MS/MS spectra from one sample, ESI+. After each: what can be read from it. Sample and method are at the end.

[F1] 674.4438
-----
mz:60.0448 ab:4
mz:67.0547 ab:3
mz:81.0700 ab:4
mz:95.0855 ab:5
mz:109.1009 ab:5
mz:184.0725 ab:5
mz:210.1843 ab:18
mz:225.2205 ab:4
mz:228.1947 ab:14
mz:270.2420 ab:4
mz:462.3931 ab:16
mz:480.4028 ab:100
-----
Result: Tentative formulas, best first: C35H64NO11+ 0.73. If right, neutral C35H60O11, [M+NH4]+. Low-mass fragments fit 109.1009 C8H13+, 95.0855 C7H11+. tR 18.8 min.

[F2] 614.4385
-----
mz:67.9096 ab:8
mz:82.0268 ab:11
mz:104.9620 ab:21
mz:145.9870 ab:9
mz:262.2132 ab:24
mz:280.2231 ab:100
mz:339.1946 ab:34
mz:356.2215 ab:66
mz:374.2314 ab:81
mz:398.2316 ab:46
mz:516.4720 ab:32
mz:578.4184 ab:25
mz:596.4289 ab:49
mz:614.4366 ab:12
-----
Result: Ion formula probably C32H65NNaO6S+. Estimated probability 0.54. tR 18.9 min.
Structure candidates for C32H65NO6S [M+Na]+, most likely first: CC(C)CCCCCCCCCCCC(O)C(CS(=O)(=O)O)NC(=O)C(O)CCCCCCCCCCC(C)C: 0.19; not listed: 0.81

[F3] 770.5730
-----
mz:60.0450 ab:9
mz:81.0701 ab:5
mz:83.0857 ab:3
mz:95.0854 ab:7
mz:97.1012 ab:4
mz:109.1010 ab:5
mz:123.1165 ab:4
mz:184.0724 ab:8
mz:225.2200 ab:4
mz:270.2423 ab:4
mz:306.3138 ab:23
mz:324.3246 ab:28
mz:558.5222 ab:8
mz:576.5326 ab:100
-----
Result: Low-mass fragments fit 95.0854 C7H11+, 60.0450 C2H6NO+. tR 19.3 min.

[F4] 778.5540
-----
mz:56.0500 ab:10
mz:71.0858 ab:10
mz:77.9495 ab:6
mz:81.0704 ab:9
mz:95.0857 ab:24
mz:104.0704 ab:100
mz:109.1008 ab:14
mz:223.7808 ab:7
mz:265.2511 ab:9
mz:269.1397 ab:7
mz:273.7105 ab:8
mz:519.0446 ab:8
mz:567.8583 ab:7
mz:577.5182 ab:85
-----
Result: Ion formula probably C41H81NO10P+. Estimated probability 0.81. tR 19.5 min.
Structure candidates for C41H80NO10P [M+H]+, most likely first: CCCCCCCCC=CCCCCCCCC(=O)OC(COC(=O)CCCCCCCCCCCCCCC)COP(=O)(O)OCC(N)(CO)CO: 0.18; CCCCCCCCC=CCCCCCCCC(=O)OCC(COP(=O)(O)OCC(N)(CO)CO)OC(=O)CCCCCCCCCCCCCCC: 0.07; not listed: 0.75

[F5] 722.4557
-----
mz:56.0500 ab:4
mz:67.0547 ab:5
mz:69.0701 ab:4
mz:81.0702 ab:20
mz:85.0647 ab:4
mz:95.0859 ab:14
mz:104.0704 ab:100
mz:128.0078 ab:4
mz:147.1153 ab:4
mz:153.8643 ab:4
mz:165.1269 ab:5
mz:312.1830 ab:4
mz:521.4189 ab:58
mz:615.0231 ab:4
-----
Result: Low-mass fragments fit 165.1269 C11H17O+, 104.0704 C4H10NO2+, 95.0859 C7H11+, 81.0702 C6H9+. tR 19.5 min.

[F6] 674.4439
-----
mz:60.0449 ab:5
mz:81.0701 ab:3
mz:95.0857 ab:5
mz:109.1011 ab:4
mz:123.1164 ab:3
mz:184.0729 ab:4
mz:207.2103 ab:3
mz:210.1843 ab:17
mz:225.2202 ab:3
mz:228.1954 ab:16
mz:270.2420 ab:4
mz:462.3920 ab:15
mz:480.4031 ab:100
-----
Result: Tentative formulas, best first: C35H64NO11+ 0.76. If right, neutral C35H60O11, [M+NH4]+. Low-mass fragments fit 95.0857 C7H11+. tR 19.5 min.

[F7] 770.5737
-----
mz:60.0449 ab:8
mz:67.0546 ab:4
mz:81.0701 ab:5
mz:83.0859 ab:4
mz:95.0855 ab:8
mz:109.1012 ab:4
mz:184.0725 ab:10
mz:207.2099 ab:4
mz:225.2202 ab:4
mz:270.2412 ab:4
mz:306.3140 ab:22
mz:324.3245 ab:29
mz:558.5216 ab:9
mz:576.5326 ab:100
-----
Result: Low-mass fragments fit 95.0855 C7H11+, 81.0701 C6H9+, 60.0449 C2H6NO+. tR 19.8 min.

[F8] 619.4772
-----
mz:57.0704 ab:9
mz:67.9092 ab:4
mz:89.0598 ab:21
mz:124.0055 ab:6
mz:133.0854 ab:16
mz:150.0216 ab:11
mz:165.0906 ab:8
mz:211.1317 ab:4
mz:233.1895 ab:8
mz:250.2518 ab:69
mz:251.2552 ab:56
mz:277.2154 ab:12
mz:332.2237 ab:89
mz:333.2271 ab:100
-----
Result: Low-mass fragments fit 89.0598 C4H9O2+, 57.0704 C4H9+. Possible markers: 89.0598 (polyethylene glycol unit). tR 20.1 min.

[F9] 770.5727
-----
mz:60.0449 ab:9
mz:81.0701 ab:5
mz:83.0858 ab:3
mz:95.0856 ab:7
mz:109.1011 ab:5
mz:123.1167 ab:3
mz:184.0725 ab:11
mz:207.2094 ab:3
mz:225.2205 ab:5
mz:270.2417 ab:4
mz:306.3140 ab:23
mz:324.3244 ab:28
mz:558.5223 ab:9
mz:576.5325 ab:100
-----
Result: Low-mass fragments fit 109.1011 C8H13+, 95.0856 C7H11+, 81.0701 C6H9+, 60.0449 C2H6NO+. tR 20.3 min.

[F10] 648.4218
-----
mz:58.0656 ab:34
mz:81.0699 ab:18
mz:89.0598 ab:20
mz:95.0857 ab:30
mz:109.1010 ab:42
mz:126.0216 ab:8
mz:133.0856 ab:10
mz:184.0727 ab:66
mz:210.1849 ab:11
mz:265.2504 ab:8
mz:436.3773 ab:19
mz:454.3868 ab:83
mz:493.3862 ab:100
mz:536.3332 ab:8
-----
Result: Likely formula C33H62NO9P ([M+H]+, ion C33H63NO9P+). Likely class: Glycerophospholipids. This scan alone may not settle the call. Estimated probability 0.84. tR 20.4 min.
Structure candidates for C33H62NO9P [M+H]+, most likely first: CCCCCCCCC=CCCCCCCCC(=O)OCC(COP(=O)(O)OCCNC)OC(=O)CCCCCCCC=O (in silico): 0.12; not listed: 0.88

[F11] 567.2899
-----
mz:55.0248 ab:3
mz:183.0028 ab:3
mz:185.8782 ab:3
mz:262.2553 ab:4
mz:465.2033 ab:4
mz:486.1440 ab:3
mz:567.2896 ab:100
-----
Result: Ion formula C28H48KO9+; adduct and structure open. This ion alone may not settle the call. tR 20.5 min.

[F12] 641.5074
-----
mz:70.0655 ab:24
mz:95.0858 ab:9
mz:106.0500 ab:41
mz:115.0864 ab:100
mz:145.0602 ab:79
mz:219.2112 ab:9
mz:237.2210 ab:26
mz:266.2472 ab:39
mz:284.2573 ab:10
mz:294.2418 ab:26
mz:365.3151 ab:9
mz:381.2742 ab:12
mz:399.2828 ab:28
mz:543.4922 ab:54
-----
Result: [M+H]+ of C36H68N2O7; a weak lead is Topostin D (D640), CCCCCCCCCCCCCC(CC(=O)NCC(=O)NC(CO)C(=O)O)OC(=O)CCCCCCCCCCCC(C)C or something close to it. Likely class: Carboxylic acids and derivatives. Estimated probability 0.52. tR 20.8 min.
Structure candidates for C36H68N2O7 [M+H]+, most likely first: NAGlySer 15:0/16:0, CCCCCCCCCCCCCCC(=O)OC(CCCCCCCC)CCCCCCC(=O)NCC(=O)NC(CO)C(=O)O: 0.09; CC(C)CCCCCCCCCCCC(=O)OC(CCCCCCCCCCC(C)C)CC(=O)NCC(=O)NC(CO)C(=O)O: 0.07; Topostin D (D640), CCCCCCCCCCCCCC(CC(=O)NCC(=O)NC(CO)C(=O)O)OC(=O)CCCCCCCCCCCC(C)C: 0.07; not listed: 0.77

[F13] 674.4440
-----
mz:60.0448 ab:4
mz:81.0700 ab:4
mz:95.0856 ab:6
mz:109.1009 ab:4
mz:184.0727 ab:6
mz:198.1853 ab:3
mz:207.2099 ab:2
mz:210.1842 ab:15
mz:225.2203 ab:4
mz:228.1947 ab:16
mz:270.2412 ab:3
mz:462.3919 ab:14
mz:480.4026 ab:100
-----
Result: Tentative formulas, best first: C35H64NO11+ 0.73. If right, neutral C35H60O11, [M+NH4]+. Low-mass fragments fit 95.0856 C7H11+. tR 20.9 min.

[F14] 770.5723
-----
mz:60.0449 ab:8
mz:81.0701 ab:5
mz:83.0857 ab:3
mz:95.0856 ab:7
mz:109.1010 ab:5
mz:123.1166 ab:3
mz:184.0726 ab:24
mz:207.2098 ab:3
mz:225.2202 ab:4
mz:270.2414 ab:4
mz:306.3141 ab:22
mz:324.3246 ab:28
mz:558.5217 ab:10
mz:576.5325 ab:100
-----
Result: Low-mass fragments fit 109.1010 C8H13+, 95.0856 C7H11+, 81.0701 C6H9+, 60.0449 C2H6NO+. tR 21.2 min.

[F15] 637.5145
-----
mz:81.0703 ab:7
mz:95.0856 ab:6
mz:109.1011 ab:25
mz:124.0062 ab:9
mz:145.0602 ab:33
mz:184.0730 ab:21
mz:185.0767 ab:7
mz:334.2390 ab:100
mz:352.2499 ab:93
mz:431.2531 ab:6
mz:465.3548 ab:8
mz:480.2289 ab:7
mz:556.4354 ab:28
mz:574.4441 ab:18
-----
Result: Ion formula probably C34H73N2O6S+. Likely class: Fatty Acyls. Estimated probability 0.66. tR 21.2 min.
Structure candidates for C34H69NO6S [M+NH4]+, most likely first: Sulfobacin A, CC(C)CCCCCCCCCCCC(O)CC(=O)NC(CS(=O)(=O)O)C(O)CCCCCCCCCCCC(C)C: 0.21; CCCCCCCCCCCCCCCC(O)C(=O)NC(CS(=O)(=O)O)C(O)CCCCCCCCCCCCCC: 0.08; not listed: 0.71

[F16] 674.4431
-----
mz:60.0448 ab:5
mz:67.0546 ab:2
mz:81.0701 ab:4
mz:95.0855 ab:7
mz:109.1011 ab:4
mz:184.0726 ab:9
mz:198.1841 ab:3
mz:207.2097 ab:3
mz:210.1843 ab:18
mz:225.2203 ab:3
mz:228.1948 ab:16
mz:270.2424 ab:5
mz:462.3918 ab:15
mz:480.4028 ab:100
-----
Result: Ion formula probably C35H64NO11+. This ion alone may not settle the call. Estimated probability 0.52. tR 21.5 min.

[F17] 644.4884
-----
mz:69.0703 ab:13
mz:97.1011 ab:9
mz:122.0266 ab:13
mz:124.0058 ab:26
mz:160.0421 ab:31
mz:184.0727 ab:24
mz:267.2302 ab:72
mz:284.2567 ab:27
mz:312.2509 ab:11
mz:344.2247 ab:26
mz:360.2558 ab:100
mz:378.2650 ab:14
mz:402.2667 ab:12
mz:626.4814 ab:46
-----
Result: Likely formula C36H69NO6S ([M+H]+, ion C36H70NO6S+). Likely class: Fatty Acyls. Estimated probability 0.72. tR 21.5 min.
Structure candidates for C36H69NO6S [M+H]+, most likely first: CC(C)CCCCCCCCCCCC=CC(O)C(CS(=O)(=O)O)NC(=O)CC(=O)CCCCCCCCCCCC(C)C (in silico): 0.10; not listed: 0.90

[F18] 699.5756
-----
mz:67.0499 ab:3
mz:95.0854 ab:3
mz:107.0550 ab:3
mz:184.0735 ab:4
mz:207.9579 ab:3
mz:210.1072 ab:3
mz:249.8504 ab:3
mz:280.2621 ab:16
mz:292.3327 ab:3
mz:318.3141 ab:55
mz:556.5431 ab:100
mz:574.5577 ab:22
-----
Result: Tentative formulas, best first: C40H80N2O5P+ 0.23. tR 21.9 min.

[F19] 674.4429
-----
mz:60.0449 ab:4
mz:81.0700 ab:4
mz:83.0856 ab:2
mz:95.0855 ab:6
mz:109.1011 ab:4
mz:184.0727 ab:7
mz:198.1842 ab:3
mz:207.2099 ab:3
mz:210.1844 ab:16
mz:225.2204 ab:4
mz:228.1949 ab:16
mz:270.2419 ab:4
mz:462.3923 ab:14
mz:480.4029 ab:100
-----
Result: Tentative formulas, best first: C35H64NO11+ 0.82. If right, neutral C35H63NO11, [M+H]+. Low-mass fragments fit 95.0855 C7H11+. tR 22.0 min.

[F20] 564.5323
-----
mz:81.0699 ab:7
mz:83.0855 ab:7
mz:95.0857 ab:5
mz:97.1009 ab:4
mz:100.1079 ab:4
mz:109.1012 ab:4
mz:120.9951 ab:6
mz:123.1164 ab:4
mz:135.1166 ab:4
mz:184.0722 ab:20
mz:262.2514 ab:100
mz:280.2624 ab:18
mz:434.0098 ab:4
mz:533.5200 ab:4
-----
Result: Ion formula C36H70NO3+; adduct and structure open. tR 22.0 min.

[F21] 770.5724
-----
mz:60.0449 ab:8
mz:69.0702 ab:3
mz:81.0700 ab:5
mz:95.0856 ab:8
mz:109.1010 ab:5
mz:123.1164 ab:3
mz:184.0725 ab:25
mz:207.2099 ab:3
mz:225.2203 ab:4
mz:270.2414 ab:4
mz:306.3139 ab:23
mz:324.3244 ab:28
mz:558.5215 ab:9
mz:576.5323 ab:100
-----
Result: Low-mass fragments fit 109.1010 C8H13+, 95.0856 C7H11+, 81.0700 C6H9+, 60.0449 C2H6NO+. tR 22.1 min.

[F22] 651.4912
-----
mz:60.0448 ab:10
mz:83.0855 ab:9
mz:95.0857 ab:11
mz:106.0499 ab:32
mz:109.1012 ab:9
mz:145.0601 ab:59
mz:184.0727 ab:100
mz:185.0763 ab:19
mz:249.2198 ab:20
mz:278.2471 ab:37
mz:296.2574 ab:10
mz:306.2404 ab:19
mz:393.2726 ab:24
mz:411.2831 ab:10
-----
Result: Low-mass fragments fit 145.0601 C5H9N2O3+, 109.1012 C8H13+, 106.0499 C3H8NO3+, 95.0857 C7H11+, 60.0448 C2H6NO+. tR 22.2 min.

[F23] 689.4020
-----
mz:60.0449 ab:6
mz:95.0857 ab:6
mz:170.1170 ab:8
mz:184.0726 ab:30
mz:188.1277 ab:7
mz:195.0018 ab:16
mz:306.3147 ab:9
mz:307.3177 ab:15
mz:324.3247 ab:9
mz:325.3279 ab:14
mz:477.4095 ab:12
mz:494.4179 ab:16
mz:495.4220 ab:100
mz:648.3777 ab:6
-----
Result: Low-mass fragments fit 95.0857 C7H11+, 60.0449 C2H6NO+. tR 22.2 min.

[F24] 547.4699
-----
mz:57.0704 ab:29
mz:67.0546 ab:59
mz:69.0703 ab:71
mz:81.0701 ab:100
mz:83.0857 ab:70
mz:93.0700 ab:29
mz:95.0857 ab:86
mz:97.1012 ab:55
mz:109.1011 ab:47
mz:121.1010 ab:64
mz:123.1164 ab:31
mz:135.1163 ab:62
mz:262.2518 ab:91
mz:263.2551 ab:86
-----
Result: Likely formula C35H64O5 ([M+H-H2O]+, ion C35H63O4+). Likely class: Glycerolipids. This scan alone may not settle the call. Estimated probability 0.85. tR 22.3 min.

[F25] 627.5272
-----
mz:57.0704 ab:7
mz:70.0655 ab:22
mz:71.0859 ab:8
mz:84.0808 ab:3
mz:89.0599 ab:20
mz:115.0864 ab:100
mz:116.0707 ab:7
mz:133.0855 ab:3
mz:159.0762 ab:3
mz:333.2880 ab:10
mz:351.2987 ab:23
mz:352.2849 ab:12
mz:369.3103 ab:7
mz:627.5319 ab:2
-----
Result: Likely formula C36H70N2O6 ([M+H]+, ion C36H71N2O6+). Likely class: Carboxylic acids and derivatives. Estimated probability 0.90. tR 22.3 min.

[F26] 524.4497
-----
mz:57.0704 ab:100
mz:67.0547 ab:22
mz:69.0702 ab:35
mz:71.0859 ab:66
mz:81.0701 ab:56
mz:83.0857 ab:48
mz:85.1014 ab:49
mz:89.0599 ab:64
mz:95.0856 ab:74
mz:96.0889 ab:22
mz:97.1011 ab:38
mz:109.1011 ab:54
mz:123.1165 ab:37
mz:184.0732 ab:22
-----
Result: Low-mass fragments fit 95.0856 C7H11+, 89.0599 C4H9O2+, 81.0701 C6H9+, 71.0859 C5H11+, 57.0704 C4H9+. Possible markers: 89.0599 (polyethylene glycol unit). tR 22.3 min.

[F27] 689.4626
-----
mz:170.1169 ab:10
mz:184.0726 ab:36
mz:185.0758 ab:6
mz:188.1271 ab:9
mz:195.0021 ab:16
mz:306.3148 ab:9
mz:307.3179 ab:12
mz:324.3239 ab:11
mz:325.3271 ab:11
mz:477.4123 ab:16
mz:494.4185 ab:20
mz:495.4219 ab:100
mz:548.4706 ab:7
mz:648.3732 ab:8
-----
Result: No annotation. tR 22.3 min.

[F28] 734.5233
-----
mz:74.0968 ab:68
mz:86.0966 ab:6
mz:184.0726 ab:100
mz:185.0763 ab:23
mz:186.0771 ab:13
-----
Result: Low-mass fragments fit 86.0966 C5H12N+, 74.0968 C4H12N+. tR 22.3 min.

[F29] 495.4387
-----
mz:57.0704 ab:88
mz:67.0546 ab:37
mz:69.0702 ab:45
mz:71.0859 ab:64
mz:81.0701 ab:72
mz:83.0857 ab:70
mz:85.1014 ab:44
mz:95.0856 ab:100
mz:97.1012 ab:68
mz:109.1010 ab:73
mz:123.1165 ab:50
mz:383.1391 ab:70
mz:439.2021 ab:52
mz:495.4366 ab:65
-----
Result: Tentative formulas, best first: C31H59O4+ 0.85. Low-mass fragments fit 109.1010 C8H13+, 95.0856 C7H11+, 83.0857 C6H11+, 81.0701 C6H9+, 57.0704 C4H9+. tR 22.4 min.

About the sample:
Organism: Limimaricola aestuariicola
Mass spectrometer: Q Exactive Plus
Preparation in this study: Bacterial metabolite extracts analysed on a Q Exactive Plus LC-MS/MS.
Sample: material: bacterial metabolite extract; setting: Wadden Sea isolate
Title: microbeMASST submission MPI Bremen
